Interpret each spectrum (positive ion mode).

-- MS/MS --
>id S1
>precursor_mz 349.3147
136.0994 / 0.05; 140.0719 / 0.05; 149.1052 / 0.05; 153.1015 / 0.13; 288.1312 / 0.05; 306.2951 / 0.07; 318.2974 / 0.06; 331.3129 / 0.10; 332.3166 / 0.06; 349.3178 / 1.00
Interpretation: Not annotated. Elutes at 11.4 min.

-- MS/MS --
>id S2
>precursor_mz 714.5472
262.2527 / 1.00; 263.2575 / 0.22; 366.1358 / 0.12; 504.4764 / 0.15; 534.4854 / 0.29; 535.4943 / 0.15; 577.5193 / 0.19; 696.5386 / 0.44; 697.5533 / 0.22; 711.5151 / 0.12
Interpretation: Unassigned. Elutes at 12.0 min.

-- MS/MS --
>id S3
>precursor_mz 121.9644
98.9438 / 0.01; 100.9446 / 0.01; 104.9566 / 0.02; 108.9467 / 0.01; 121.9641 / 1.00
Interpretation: Reads as inorganic or metal-containing ion. Elutes at 12.4 min.

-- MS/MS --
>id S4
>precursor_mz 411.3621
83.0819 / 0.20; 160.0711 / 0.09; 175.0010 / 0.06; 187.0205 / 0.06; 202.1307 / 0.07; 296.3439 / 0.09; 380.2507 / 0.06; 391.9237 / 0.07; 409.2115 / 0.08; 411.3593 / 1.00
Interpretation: Tentative composition C29H47O+. This scan alone may not settle the call. Elutes at 13.5 min.

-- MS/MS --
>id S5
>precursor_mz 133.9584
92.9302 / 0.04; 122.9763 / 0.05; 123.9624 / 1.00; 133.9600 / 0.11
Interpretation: Reads as inorganic or metal-containing ion. This scan alone may not settle the call. Elutes at 14.4 min.

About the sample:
Sample origin: Mus musculus
Instrument: maXis
Preparation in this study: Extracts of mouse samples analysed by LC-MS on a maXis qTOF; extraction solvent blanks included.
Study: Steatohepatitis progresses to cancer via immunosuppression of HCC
Keywords: HCC, NAFLD, NASH
Repository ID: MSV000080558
